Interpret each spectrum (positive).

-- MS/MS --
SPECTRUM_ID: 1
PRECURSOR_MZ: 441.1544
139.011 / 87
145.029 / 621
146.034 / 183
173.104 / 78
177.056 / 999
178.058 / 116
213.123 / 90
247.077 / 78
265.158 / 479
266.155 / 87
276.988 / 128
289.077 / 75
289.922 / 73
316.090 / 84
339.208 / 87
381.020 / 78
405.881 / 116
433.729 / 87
Best ion formula, uncertain: C22H26NaO8+. This scan alone may not settle the call. It comes off at 3.5 min.

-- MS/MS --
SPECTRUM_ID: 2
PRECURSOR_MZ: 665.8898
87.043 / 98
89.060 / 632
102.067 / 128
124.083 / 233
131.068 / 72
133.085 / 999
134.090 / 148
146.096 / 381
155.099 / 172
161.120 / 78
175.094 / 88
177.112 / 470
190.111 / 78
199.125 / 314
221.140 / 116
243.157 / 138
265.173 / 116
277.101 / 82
Low-mass fragments fit 89.060 C4H9O2+, 87.043 C4H7O2+. It comes off at 4.1 min.

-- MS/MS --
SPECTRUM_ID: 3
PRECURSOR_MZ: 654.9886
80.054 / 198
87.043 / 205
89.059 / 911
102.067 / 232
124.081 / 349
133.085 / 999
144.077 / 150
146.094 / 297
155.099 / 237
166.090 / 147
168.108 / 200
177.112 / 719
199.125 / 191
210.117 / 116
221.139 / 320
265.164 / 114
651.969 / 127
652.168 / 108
Low-mass fragments fit 89.059 C4H9O2+, 87.043 C4H7O2+. It comes off at 4.2 min.

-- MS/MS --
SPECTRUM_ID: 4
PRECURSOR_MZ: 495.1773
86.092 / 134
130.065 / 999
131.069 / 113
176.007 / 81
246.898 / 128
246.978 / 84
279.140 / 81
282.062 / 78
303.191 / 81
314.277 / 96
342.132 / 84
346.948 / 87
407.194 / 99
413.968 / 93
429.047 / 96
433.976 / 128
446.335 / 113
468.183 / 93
Low-mass fragments fit 130.065 C9H8N+. It comes off at 3.6 min.

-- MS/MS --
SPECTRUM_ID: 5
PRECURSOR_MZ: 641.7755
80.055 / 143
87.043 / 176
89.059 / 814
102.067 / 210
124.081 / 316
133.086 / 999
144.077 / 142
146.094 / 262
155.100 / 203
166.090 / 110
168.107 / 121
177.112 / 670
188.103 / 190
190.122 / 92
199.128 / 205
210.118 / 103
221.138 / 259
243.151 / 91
Low-mass fragments fit 89.059 C4H9O2+, 87.043 C4H7O2+. It comes off at 4.2 min.

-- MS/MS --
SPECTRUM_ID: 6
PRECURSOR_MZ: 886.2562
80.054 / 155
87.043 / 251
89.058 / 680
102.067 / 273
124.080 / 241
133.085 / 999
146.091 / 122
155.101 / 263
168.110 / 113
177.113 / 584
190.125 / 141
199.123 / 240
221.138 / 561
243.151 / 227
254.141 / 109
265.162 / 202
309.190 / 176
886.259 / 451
Low-mass fragments fit 146.091 C5H12N3O2+, 87.043 C4H7O2+. It comes off at 4.3 min.

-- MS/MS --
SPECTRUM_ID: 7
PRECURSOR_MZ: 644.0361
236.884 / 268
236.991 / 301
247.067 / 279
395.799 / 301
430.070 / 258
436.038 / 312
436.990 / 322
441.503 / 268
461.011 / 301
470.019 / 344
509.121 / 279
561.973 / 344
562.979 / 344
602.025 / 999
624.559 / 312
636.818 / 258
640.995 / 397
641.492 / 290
Losses from the precursor: C2H2O to 602.025. It comes off at 1.9 min.

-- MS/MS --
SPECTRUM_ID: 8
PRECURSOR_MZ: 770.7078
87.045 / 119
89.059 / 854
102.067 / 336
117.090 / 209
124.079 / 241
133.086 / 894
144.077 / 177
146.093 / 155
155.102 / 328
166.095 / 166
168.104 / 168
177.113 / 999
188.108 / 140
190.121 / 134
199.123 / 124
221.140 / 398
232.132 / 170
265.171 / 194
Low-mass fragments fit 89.059 C4H9O2+, 87.045 C4H7O2+. It comes off at 4.2 min.

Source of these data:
Organism or sample type: Homo sapiens
Acquired on: impact
Preparation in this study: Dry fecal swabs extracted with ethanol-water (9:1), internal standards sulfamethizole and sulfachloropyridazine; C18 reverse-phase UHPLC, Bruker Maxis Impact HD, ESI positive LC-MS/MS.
Time: day 6
Method: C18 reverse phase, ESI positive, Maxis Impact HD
Extract: ethanol-water (9:1)
Clinical group: healthy
Material: feces
Title: Malawi Legume Study
